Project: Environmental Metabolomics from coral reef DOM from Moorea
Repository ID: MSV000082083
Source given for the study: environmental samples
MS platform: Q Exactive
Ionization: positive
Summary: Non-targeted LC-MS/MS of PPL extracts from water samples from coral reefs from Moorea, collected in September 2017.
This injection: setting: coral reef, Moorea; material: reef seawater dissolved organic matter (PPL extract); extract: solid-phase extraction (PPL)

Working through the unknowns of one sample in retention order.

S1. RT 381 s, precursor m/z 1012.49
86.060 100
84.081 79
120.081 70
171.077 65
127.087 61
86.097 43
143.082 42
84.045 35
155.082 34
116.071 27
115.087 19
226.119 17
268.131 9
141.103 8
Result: By mass alone: 171.077 C7H11N2O3+, 155.082 C7H11N2O2+, 143.082 C6H11N2O2+, 141.103 C7H13N2O+, 127.087 C6H11N2O+, 120.081 C8H10N+, 116.071 C5H10NO2+, 115.087 C5H11N2O+, 86.097 C5H12N+, 86.060 C4H8NO+, 84.081 C5H10N+, 84.045 C4H6NO+. Commonly read as 120.081 (phenylalanine immonium), 86.097 (leucine or isoleucine immonium), 84.081 (lysine or pipecolate immonium), though other structures fit.

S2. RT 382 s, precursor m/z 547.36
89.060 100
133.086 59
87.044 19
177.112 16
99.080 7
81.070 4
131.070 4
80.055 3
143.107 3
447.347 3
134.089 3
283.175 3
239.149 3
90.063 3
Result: By mass alone: 133.086 C6H13O3+, 99.080 C6H11O+, 89.060 C4H9O2+, 87.044 C4H7O2+. Commonly read as 133.086 (polyethylene glycol unit), 89.060 (polyethylene glycol unit), though other structures fit.

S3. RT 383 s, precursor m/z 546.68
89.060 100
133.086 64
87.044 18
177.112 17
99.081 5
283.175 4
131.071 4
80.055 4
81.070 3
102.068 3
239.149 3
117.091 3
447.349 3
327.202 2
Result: By mass alone: 133.086 C6H13O3+, 99.081 C6H11O+, 89.060 C4H9O2+, 87.044 C4H7O2+. Commonly read as 133.086 (polyethylene glycol unit), 89.060 (polyethylene glycol unit), though other structures fit.

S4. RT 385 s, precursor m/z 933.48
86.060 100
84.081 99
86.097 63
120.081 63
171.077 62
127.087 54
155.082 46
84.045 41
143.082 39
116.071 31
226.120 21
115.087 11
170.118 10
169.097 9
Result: By mass alone: 171.077 C7H11N2O3+, 170.118 C9H16NO2+, 169.097 C8H13N2O2+, 155.082 C7H11N2O2+, 143.082 C6H11N2O2+, 127.087 C6H11N2O+, 120.081 C8H10N+, 116.071 C5H10NO2+, 115.087 C5H11N2O+, 86.097 C5H12N+, 86.060 C4H8NO+, 84.081 C5H10N+, 84.045 C4H6NO+. Commonly read as 120.081 (phenylalanine immonium), 86.097 (leucine or isoleucine immonium), 84.081 (lysine or pipecolate immonium), though other structures fit.

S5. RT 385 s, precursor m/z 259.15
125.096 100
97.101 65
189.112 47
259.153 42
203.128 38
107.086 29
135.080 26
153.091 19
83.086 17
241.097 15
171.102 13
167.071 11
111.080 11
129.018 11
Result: By mass alone: 107.086 C8H11+, 97.101 C7H13+, 83.086 C6H11+.

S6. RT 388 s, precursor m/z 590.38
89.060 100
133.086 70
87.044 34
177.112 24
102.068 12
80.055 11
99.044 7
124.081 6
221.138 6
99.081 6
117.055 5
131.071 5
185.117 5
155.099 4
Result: By mass alone: 133.086 C6H13O3+, 117.055 C5H9O3+, 99.081 C6H11O+, 99.044 C5H7O2+, 89.060 C4H9O2+, 87.044 C4H7O2+. Commonly read as 133.086 (polyethylene glycol unit), 89.060 (polyethylene glycol unit), though other structures fit.

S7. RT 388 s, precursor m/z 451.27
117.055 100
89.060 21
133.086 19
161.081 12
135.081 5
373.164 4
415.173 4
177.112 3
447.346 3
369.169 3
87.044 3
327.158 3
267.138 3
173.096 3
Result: By mass alone: 161.081 C7H13O4+, 135.081 C9H11O+, 133.086 C6H13O3+, 117.055 C5H9O3+, 89.060 C4H9O2+. Commonly read as 133.086 (polyethylene glycol unit), 89.060 (polyethylene glycol unit), though other structures fit.

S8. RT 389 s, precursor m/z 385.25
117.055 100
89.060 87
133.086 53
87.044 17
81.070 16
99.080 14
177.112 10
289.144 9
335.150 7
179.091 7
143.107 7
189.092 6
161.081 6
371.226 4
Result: By mass alone: 161.081 C7H13O4+, 143.107 C8H15O2+, 133.086 C6H13O3+, 117.055 C5H9O3+, 99.080 C6H11O+, 89.060 C4H9O2+, 87.044 C4H7O2+, 81.070 C6H9+. Commonly read as 133.086 (polyethylene glycol unit), 89.060 (polyethylene glycol unit), though other structures fit.

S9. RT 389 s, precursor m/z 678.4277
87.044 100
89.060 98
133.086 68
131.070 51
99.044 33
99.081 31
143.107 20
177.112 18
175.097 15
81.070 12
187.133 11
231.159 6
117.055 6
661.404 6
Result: By mass alone: 143.107 C8H15O2+, 133.086 C6H13O3+, 131.070 C6H11O3+, 117.055 C5H9O3+, 99.081 C6H11O+, 99.044 C5H7O2+, 89.060 C4H9O2+, 87.044 C4H7O2+, 81.070 C6H9+. Commonly read as 133.086 (polyethylene glycol unit), 89.060 (polyethylene glycol unit), though other structures fit.

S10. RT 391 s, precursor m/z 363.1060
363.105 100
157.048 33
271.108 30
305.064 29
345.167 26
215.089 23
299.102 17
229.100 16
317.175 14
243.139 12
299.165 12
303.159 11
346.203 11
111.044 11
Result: By mass alone: 111.044 C6H7O2+.

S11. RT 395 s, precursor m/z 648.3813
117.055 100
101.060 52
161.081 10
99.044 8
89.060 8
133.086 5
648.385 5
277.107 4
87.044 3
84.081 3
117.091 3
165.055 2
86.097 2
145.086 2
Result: By mass alone: 161.081 C7H13O4+, 133.086 C6H13O3+, 117.055 C5H9O3+, 101.060 C5H9O2+, 99.044 C5H7O2+, 89.060 C4H9O2+.

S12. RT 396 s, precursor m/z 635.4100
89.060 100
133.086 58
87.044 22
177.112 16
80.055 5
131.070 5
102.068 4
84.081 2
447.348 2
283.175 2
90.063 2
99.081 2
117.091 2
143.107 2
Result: By mass alone: 133.086 C6H13O3+, 89.060 C4H9O2+, 87.044 C4H7O2+. Commonly read as 133.086 (polyethylene glycol unit), 89.060 (polyethylene glycol unit), though other structures fit.

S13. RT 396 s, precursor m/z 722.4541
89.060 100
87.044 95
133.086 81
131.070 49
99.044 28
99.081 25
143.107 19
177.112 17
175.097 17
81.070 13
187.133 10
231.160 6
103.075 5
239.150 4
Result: By mass alone: 143.107 C8H15O2+, 133.086 C6H13O3+, 131.070 C6H11O3+, 99.081 C6H11O+, 99.044 C5H7O2+, 89.060 C4H9O2+, 87.044 C4H7O2+, 81.070 C6H9+. Commonly read as 133.086 (polyethylene glycol unit), 89.060 (polyethylene glycol unit), though other structures fit.

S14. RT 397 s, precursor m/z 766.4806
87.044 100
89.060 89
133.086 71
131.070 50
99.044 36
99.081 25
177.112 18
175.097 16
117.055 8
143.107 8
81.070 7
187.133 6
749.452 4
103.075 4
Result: By mass alone: 143.107 C8H15O2+, 133.086 C6H13O3+, 131.070 C6H11O3+, 117.055 C5H9O3+, 99.081 C6H11O+, 99.044 C5H7O2+, 89.060 C4H9O2+, 87.044 C4H7O2+, 81.070 C6H9+. Commonly read as 133.086 (polyethylene glycol unit), 89.060 (polyethylene glycol unit), though other structures fit.

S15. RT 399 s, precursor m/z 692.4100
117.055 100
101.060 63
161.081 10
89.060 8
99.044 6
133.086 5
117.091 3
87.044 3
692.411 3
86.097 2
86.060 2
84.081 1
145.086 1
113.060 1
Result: By mass alone: 161.081 C7H13O4+, 117.055 C5H9O3+, 101.060 C5H9O2+, 99.044 C5H7O2+, 89.060 C4H9O2+.

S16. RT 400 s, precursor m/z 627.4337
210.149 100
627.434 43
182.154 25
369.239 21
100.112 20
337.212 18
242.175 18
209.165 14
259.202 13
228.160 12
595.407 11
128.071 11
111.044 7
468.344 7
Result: By mass alone: 128.071 C6H10NO2+, 111.044 C6H7O2+, 100.112 C6H14N+.

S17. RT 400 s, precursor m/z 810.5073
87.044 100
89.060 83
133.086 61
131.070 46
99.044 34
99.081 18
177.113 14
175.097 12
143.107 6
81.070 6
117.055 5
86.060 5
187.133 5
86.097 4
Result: By mass alone: 143.107 C8H15O2+, 133.086 C6H13O3+, 131.070 C6H11O3+, 117.055 C5H9O3+, 99.081 C6H11O+, 99.044 C5H7O2+, 89.060 C4H9O2+, 87.044 C4H7O2+, 86.060 C4H8NO+, 81.070 C6H9+. Commonly read as 133.086 (polyethylene glycol unit), 89.060 (polyethylene glycol unit), though other structures fit.

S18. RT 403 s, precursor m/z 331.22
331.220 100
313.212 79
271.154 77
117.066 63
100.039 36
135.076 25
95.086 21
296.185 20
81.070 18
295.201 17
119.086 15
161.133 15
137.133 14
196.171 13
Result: By mass alone: 137.133 C10H17+, 119.086 C9H11+, 117.066 C4H9N2O2+, 100.039 C4H6NO2+, 95.086 C7H11+, 81.070 C6H9+.

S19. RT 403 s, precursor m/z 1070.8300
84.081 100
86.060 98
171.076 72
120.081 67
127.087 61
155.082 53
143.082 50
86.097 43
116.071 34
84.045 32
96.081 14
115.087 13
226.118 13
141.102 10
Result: By mass alone: 171.076 C7H11N2O3+, 155.082 C7H11N2O2+, 143.082 C6H11N2O2+, 127.087 C6H11N2O+, 120.081 C8H10N+, 116.071 C5H10NO2+, 115.087 C5H11N2O+, 96.081 C6H10N+, 86.097 C5H12N+, 86.060 C4H8NO+, 84.081 C5H10N+, 84.045 C4H6NO+. Commonly read as 120.081 (phenylalanine immonium), 86.097 (leucine or isoleucine immonium), 84.081 (lysine or pipecolate immonium), though other structures fit.

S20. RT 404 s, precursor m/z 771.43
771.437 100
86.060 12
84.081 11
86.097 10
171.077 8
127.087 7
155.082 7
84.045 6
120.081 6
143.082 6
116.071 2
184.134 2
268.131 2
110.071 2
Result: By mass alone: 171.077 C7H11N2O3+, 143.082 C6H11N2O2+, 127.087 C6H11N2O+, 120.081 C8H10N+, 116.071 C5H10NO2+, 110.071 C5H8N3+, 86.097 C5H12N+, 86.060 C4H8NO+, 84.081 C5H10N+, 84.045 C4H6NO+. Commonly read as 120.081 (phenylalanine immonium), 110.071 (histidine immonium), 86.097 (leucine or isoleucine immonium), though other structures fit.

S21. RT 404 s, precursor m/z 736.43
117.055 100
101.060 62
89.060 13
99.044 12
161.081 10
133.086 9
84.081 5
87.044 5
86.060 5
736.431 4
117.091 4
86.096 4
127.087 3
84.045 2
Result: By mass alone: 161.081 C7H13O4+, 133.086 C6H13O3+, 117.055 C5H9O3+, 101.060 C5H9O2+, 99.044 C5H7O2+, 89.060 C4H9O2+, 84.081 C5H10N+.

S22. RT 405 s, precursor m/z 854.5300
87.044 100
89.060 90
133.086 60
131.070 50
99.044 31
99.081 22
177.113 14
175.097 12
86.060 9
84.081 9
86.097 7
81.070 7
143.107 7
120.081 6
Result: By mass alone: 143.107 C8H15O2+, 133.086 C6H13O3+, 131.070 C6H11O3+, 120.081 C8H10N+, 99.081 C6H11O+, 99.044 C5H7O2+, 89.060 C4H9O2+, 87.044 C4H7O2+, 86.097 C5H12N+, 86.060 C4H8NO+, 84.081 C5H10N+, 81.070 C6H9+. Commonly read as 133.086 (polyethylene glycol unit), 89.060 (polyethylene glycol unit), though other structures fit.

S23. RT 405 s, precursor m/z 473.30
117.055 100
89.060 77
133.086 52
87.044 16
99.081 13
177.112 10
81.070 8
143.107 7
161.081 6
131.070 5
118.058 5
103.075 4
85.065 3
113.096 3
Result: By mass alone: 143.107 C8H15O2+, 133.086 C6H13O3+, 131.070 C6H11O3+, 117.055 C5H9O3+, 99.081 C6H11O+, 89.060 C4H9O2+, 87.044 C4H7O2+, 81.070 C6H9+. Commonly read as 133.086 (polyethylene glycol unit), 89.060 (polyethylene glycol unit), though other structures fit.

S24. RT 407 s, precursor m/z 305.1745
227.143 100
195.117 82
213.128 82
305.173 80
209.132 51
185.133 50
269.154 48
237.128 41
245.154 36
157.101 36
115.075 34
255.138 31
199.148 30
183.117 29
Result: By mass alone: 157.101 C12H13+, 115.075 C6H11O2+.

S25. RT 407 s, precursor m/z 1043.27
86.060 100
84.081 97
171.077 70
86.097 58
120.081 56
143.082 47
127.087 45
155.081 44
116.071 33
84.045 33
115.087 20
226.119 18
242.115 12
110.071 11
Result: By mass alone: 171.077 C7H11N2O3+, 143.082 C6H11N2O2+, 127.087 C6H11N2O+, 120.081 C8H10N+, 116.071 C5H10NO2+, 115.087 C5H11N2O+, 110.071 C5H8N3+, 86.097 C5H12N+, 86.060 C4H8NO+, 84.081 C5H10N+, 84.045 C4H6NO+. Commonly read as 120.081 (phenylalanine immonium), 86.097 (leucine or isoleucine immonium), 84.081 (lysine or pipecolate immonium), though other structures fit.

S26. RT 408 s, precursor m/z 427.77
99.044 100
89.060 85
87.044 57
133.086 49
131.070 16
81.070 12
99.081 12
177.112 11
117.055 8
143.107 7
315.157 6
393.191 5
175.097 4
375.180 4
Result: By mass alone: 143.107 C8H15O2+, 133.086 C6H13O3+, 131.070 C6H11O3+, 117.055 C5H9O3+, 99.081 C6H11O+, 99.044 C5H7O2+, 89.060 C4H9O2+, 87.044 C4H7O2+, 81.070 C6H9+. Commonly read as 133.086 (polyethylene glycol unit), 89.060 (polyethylene glycol unit), though other structures fit.

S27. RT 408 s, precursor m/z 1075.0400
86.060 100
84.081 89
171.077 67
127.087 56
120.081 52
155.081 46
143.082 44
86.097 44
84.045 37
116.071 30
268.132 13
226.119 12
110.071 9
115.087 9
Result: By mass alone: 171.077 C7H11N2O3+, 143.082 C6H11N2O2+, 127.087 C6H11N2O+, 120.081 C8H10N+, 116.071 C5H10NO2+, 115.087 C5H11N2O+, 110.071 C5H8N3+, 86.097 C5H12N+, 86.060 C4H8NO+, 84.081 C5H10N+, 84.045 C4H6NO+. Commonly read as 120.081 (phenylalanine immonium), 86.097 (leucine or isoleucine immonium), 84.081 (lysine or pipecolate immonium), though other structures fit.

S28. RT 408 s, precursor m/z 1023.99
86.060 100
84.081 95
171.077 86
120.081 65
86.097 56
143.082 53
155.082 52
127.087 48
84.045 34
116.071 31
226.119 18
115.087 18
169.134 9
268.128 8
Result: By mass alone: 171.077 C7H11N2O3+, 169.134 C9H17N2O+, 155.082 C7H11N2O2+, 143.082 C6H11N2O2+, 127.087 C6H11N2O+, 120.081 C8H10N+, 116.071 C5H10NO2+, 115.087 C5H11N2O+, 86.097 C5H12N+, 86.060 C4H8NO+, 84.081 C5H10N+, 84.045 C4H6NO+. Commonly read as 120.081 (phenylalanine immonium), 86.097 (leucine or isoleucine immonium), 84.081 (lysine or pipecolate immonium), though other structures fit.

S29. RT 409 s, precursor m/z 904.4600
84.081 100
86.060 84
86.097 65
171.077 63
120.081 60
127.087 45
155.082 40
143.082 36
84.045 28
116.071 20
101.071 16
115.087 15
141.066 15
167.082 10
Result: By mass alone: 171.077 C7H11N2O3+, 167.082 C8H11N2O2+, 155.082 C7H11N2O2+, 143.082 C6H11N2O2+, 141.066 C6H9N2O2+, 127.087 C6H11N2O+, 120.081 C8H10N+, 116.071 C5H10NO2+, 115.087 C5H11N2O+, 101.071 C4H9N2O+, 86.097 C5H12N+, 86.060 C4H8NO+, 84.081 C5H10N+, 84.045 C4H6NO+. Commonly read as 120.081 (phenylalanine immonium), 86.097 (leucine or isoleucine immonium), 84.081 (lysine or pipecolate immonium), though other structures fit.
